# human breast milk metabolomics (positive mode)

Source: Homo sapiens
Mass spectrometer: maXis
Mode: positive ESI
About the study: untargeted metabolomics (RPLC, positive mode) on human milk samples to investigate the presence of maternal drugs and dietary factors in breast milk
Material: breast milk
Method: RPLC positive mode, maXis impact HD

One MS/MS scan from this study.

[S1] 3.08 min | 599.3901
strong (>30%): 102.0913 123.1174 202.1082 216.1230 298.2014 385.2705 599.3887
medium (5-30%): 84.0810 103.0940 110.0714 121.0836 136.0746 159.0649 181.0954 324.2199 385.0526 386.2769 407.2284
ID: Fragments with one fitting formula: 123.1174 C9H15+, 84.0810 C5H10N+. Commonly read as 84.0810 (lysine or pipecolate immonium), though other structures fit.
